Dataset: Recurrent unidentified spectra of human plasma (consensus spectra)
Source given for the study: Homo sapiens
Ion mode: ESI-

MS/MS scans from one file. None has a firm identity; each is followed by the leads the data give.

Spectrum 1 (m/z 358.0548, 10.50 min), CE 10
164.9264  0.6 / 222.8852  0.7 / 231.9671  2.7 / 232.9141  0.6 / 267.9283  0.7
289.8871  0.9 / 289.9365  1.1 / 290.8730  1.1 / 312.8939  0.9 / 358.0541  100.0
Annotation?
Reads as inorganic or metal-containing ion.

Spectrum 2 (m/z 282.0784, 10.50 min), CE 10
146.9828  2.2 / 204.1001  1.6 "C10H15NNaO2-" / 238.0882  24.6 "C10H17NNaO2S-" / 239.0910  2.1 / 282.0779  100.0 "C11H17NNaO4S- precursor"
Which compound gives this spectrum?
Ion C11H17NNaO4S-, likely [M+Na-2H]- of C11H19NO4S; structure open. Class: Carboxylic acids and derivatives. Another ion of the same compound would help confirm this.

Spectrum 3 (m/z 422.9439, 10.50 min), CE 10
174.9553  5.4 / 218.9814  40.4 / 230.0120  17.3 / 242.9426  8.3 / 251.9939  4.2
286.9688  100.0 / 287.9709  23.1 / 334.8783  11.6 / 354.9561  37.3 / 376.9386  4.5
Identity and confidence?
Reads as inorganic or metal-containing ion.

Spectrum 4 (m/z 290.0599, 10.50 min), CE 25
134.0611  100.0 "C8H8NO- (piece *c1ccc(NC(C)=O)cc1)" / 135.0563  16.9 "C7H7N2O-" / 155.9997  4.5 / 210.1028  5.2 "C13H12N3-" / 226.0983  72.1 "C13H12N3O-"
227.1014  6.7 / 290.0599  22.1 "C13H12N3O3S- precursor"
Which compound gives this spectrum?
Likely CC(=O)Nc1ccc(S(=O)(=O)Nc2ccccn2)cc1 (C13H13N3O3S, [M-H]-). Class: Benzene and substituted derivatives.
Structure candidates for C13H13N3O3S [M-H]-, most likely first: CC(=O)Nc1ccc(S(=O)(=O)Nc2ccccn2)cc1: 0.83; other: 0.17

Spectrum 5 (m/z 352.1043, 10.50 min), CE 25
117.0197  15.4 "C4H5O4-" / 136.0770  100.0 "C8H10NO-" / 145.0510  17.8 "C6H9O4-" / 146.9387  11.3 / 162.0562  15.5 "C9H8NO2-"
180.0668  42.6 "C9H10NO3-" / 190.0876  18.6 "C11H12NO2-" / 204.1032  42.3 "C12H14NO2-" / 208.0981  36.0 "C11H14NO3-" / 248.0931  71.9 "C13H14NO4-"
Identity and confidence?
Ion C16H18NO8-, likely [M-H]- of C16H19NO8; structure open.

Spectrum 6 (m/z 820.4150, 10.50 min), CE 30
153.0790  66.8 "C8H11NO2-•" / 242.1517  100.0 / 275.1192  9.3 "C18H15N2O-" / 276.1037  18.1 "C18H14NO2-" / 282.1361  19.4 "C15H16N5O-"
300.1472  53.1 / 389.2192  17.2 / 447.2155  13.7 / 536.2878  12.7 / 820.4133  41.0 "C44H54N9O7- precursor"
What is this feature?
Tentative composition C44H54N9O7-. Class: Polypeptides.
Structure candidates for C44H55N9O7 [M-H]-, most likely first: NCCCCC(NC(=O)C1CCCN1C(=O)C(Cc1ccccc1)NC(=O)C(Cc1ccccc1)NC(=O)C(Cc1ccccc1)NC(=O)C(N)Cc1cnc[nH]1)C(=O)O: 0.18; other: 0.82

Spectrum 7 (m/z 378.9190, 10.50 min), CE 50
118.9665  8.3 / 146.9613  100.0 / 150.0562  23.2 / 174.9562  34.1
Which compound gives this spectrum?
Reads as inorganic or metal-containing ion. A better scan would help confirm this.

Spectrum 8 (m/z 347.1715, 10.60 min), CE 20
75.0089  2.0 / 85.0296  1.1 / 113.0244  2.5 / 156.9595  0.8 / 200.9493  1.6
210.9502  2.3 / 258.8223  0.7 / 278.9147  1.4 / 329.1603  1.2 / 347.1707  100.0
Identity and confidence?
Ion C16H27O8-, likely [M-H]- of C16H28O8; structure open.

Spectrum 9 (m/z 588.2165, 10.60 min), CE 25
155.0457  6.5 "C6H7N2O3-" / 173.0562  4.5 "C6H9N2O4-" / 270.0727  4.9 "C10H12N3O6-" / 281.1140  100.0 "C13H17N2O5-" / 282.1173  8.6
299.1245  25.8 "C13H19N2O6-" / 396.1407  43.9 "C17H22N3O8-" / 397.1443  5.4
Best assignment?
Ion C23H34N5O13-, likely [M-H]- of C23H35N5O13; structure open. A better scan would help confirm this.

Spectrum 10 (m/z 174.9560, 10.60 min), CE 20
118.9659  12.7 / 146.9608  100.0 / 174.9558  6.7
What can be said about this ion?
Likely calcium adduct ion: CaC3H3O6-.

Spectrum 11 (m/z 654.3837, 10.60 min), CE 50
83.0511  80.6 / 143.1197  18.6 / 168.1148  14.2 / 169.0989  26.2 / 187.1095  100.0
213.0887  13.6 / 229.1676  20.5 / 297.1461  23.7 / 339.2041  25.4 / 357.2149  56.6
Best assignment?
No confident formula. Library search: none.

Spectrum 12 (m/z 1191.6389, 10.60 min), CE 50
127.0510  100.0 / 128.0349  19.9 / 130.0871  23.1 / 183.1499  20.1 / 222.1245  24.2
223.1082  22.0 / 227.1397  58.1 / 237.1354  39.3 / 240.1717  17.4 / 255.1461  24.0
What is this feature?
Small ions: 130.0871 C6H12NO2-, 128.0349 C5H6NO3-, 127.0510 C5H7N2O2-. No confident formula. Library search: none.

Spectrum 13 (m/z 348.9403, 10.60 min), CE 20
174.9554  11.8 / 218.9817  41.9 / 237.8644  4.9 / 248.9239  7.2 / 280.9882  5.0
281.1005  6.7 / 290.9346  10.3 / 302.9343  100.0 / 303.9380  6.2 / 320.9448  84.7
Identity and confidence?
Reads as inorganic or metal-containing ion.

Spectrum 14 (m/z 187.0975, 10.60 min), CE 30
58.0058  13.2 / 59.0136  100.0 "C2H3O2-" / 73.0293  22.2 "C3H5O2-" / 115.0205  12.1 / 120.0215  10.6
121.0292  82.8 "C7H5O2-" / 125.0968  19.8 "C8H13O-" / 127.0758  7.4 "C7H11O2-" / 161.0216  46.4 / 187.0974  6.1 "C9H15O4- precursor"
Annotation?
Ion C9H15O4-, likely [M-H]- of C9H16O4; structure open.

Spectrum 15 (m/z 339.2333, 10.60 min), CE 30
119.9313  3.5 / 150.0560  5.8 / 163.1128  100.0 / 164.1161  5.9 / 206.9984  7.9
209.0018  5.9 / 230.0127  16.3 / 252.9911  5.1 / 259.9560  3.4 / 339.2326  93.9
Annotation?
Small ions: 163.1128 C11H15O-. Tentative formulas, best first: C23H31O2-, score 0.12. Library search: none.
